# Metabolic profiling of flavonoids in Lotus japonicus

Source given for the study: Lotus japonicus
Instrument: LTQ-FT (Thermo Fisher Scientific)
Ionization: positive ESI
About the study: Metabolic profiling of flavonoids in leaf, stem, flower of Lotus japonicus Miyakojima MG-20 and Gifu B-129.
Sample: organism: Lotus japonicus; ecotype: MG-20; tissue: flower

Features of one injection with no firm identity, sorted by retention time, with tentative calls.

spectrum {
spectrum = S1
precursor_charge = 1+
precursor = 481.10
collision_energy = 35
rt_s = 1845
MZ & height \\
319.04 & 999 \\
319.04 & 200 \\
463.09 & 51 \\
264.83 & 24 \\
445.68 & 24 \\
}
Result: C21H21O13+; most likely C21H20O13 as [M+H]+. No structure assigned. (p = 0.80)

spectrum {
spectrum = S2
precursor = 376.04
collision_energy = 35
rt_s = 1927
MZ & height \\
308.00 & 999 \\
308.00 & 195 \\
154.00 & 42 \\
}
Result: [M+H]+ of C15H16Cl3N3O2; probably Prochloraz, CCCN(CCOc1c(Cl)cc(Cl)cc1Cl)C(=O)n1ccnc1 or a near isomer. (p = 0.80).
Ranked candidates for C15H16Cl3N3O2 [M+H]+: Prochloraz, CCCN(CCOc1c(Cl)cc(Cl)cc1Cl)C(=O)n1ccnc1: 49%; not listed: 51%

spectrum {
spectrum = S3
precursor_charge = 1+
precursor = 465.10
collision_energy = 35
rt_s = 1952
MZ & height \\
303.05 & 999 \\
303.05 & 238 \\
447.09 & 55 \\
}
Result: Tentative composition C21H21O12+. (p = 0.87)

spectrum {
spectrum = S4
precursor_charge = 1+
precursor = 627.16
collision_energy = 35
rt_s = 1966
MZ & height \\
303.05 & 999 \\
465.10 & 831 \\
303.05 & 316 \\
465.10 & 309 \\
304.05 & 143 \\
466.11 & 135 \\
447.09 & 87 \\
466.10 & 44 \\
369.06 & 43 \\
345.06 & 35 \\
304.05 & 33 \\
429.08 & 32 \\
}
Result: [M+H]+ of C27H30O17; probably Quercetin 3-O-sophoroside, O=c1c(OC2OC(CO)C(O)C(O)C2OC2OC(CO)C(O)C(O)C2O)c(-c2ccc(O)c(O)c2)oc2cc(O)cc(O)c12 or a near isomer. (p = 0.71)

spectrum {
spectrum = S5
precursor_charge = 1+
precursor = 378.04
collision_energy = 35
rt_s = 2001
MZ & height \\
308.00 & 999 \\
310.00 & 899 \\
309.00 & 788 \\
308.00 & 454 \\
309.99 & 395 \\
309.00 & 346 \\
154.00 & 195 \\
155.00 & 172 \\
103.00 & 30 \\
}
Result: Tentative composition C15H17Cl3N3O2+. What was isolated is the M+2 isotope of that ion.

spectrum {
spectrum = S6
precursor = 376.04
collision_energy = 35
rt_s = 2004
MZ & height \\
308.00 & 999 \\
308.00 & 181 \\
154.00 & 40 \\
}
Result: [M+H]+ of C15H16Cl3N3O2; probably Prochloraz, CCCN(CCOc1c(Cl)cc(Cl)cc1Cl)C(=O)n1ccnc1 or a near isomer. (p = 0.80).
Ranked candidates for C15H16Cl3N3O2 [M+H]+: Prochloraz, CCCN(CCOc1c(Cl)cc(Cl)cc1Cl)C(=O)n1ccnc1: 49%; not listed: 51%

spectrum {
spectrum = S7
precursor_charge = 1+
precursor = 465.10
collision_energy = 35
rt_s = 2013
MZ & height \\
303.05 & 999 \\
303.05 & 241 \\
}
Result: Tentative composition C21H21O12+. (p = 0.87)

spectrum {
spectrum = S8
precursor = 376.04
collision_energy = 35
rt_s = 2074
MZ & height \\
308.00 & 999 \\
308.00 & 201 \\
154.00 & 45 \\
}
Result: [M+H]+ of C15H16Cl3N3O2; probably Prochloraz, CCCN(CCOc1c(Cl)cc(Cl)cc1Cl)C(=O)n1ccnc1 or a near isomer. (p = 0.80).
Ranked candidates for C15H16Cl3N3O2 [M+H]+: Prochloraz, CCCN(CCOc1c(Cl)cc(Cl)cc1Cl)C(=O)n1ccnc1: 49%; not listed: 51%

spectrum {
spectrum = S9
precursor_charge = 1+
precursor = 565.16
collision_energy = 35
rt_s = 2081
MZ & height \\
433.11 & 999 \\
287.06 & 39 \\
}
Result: [M+H]+ of C26H28O14; a weak lead is Kaenpferol 3-xyloside 7-rhamnoside, CC1OC(Oc2cc(O)c3c(=O)c(OC4OCC(O)C(O)C4O)c(-c4ccc(O)cc4)oc3c2)C(O)C(O)C1O or something close to it. Likely class: Flavonoids. (p = 0.52).
Ranked candidates for C26H28O14 [M+H]+: Kaenpferol 3-xyloside 7-rhamnoside, CC1OC(Oc2cc(O)c3c(=O)c(OC4OCC(O)C(O)C4O)c(-c4ccc(O)cc4)oc3c2)C(O)C(O)C1O: 52%; CC1OC(Oc2c(-c3ccc(O)cc3)oc3cc(OC4OC(CO)C(O)C4O)cc(O)c3c2=O)C(O)C(O)C1O: 25%; not listed: 23%

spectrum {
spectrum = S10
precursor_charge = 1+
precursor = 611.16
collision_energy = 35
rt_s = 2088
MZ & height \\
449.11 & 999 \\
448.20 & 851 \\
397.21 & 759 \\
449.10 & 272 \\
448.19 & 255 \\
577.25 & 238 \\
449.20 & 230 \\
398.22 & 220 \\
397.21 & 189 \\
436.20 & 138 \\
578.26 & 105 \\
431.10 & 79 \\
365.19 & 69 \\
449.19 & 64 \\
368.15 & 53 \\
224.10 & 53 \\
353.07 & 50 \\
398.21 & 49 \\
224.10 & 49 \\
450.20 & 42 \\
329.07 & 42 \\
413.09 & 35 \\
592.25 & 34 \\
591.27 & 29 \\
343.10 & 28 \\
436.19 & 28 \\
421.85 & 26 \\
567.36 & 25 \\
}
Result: Tentative composition C27H31O16+. The call may need more than this one scan.

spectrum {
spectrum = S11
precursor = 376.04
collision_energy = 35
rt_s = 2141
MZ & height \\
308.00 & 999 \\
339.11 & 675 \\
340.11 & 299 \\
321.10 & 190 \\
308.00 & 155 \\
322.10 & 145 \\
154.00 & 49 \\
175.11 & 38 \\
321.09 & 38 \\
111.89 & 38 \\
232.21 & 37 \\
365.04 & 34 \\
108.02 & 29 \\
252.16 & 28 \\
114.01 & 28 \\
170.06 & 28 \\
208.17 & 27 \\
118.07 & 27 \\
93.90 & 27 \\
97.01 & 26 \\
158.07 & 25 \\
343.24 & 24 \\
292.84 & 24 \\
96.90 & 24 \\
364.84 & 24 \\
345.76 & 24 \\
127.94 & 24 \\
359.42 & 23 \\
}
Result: Tentatively Prochloraz, CCCN(CCOc1c(Cl)cc(Cl)cc1Cl)C(=O)n1ccnc1 (C15H16Cl3N3O2, [M+H]+).

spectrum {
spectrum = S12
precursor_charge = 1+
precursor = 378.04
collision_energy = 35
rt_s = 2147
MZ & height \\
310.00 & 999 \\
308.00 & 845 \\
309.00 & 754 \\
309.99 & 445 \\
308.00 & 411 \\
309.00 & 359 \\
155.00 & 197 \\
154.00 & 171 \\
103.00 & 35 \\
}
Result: Tentative composition C15H17Cl3N3O2+. What was isolated is the M+2 isotope of that ion.

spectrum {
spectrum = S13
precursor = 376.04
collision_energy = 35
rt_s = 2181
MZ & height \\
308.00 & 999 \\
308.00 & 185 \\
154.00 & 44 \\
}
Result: [M+H]+ of C15H16Cl3N3O2; probably Prochloraz, CCCN(CCOc1c(Cl)cc(Cl)cc1Cl)C(=O)n1ccnc1 or a near isomer. (p = 0.80).
Ranked candidates for C15H16Cl3N3O2 [M+H]+: Prochloraz, CCCN(CCOc1c(Cl)cc(Cl)cc1Cl)C(=O)n1ccnc1: 49%; not listed: 51%

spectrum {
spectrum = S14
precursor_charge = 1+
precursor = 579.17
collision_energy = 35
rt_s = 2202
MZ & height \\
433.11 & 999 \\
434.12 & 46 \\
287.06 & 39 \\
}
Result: [M+H]+ of C27H30O14; a weak lead is Kaempferitrin, CC1OC(Oc2cc(O)c3c(=O)c(OC4OC(C)C(O)C(O)C4O)c(-c4ccc(O)cc4)oc3c2)C(O)C(O)C1O or something close to it. (p = 0.65).
Ranked candidates for C27H30O14 [M+H]+: Kaempferitrin, CC1OC(Oc2cc(O)c3c(=O)c(OC4OC(C)C(O)C(O)C4O)c(-c4ccc(O)cc4)oc3c2)C(O)C(O)C1O: 16%; not listed: 84%

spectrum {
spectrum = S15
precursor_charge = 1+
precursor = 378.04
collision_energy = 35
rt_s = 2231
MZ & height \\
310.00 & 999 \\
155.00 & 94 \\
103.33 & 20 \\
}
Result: Tentative composition C15H17Cl3N3O2+. What was isolated is the M+2 isotope of that ion.

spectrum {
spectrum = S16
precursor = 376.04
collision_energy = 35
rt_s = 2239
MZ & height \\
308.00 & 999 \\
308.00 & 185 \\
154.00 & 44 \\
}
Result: [M+H]+ of C15H16Cl3N3O2; probably Prochloraz, CCCN(CCOc1c(Cl)cc(Cl)cc1Cl)C(=O)n1ccnc1 or a near isomer. (p = 0.80).
Ranked candidates for C15H16Cl3N3O2 [M+H]+: Prochloraz, CCCN(CCOc1c(Cl)cc(Cl)cc1Cl)C(=O)n1ccnc1: 49%; not listed: 51%

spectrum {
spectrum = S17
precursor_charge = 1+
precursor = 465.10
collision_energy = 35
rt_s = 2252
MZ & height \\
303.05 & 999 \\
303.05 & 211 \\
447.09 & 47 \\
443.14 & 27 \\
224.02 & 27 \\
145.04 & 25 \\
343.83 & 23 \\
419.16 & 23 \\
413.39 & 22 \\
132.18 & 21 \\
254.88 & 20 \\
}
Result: Tentative composition C21H21O12+. (p = 0.87)

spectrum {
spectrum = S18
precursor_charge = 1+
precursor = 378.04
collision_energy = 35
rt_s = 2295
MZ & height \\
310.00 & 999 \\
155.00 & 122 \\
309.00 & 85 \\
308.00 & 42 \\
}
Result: Tentative composition C15H17Cl3N3O2+. What was isolated is the M+2 isotope of that ion.

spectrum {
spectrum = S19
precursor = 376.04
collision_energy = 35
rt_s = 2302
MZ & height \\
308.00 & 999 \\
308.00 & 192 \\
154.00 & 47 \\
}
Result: [M+H]+ of C15H16Cl3N3O2; probably Prochloraz, CCCN(CCOc1c(Cl)cc(Cl)cc1Cl)C(=O)n1ccnc1 or a near isomer. (p = 0.80).
Ranked candidates for C15H16Cl3N3O2 [M+H]+: Prochloraz, CCCN(CCOc1c(Cl)cc(Cl)cc1Cl)C(=O)n1ccnc1: 49%; not listed: 51%
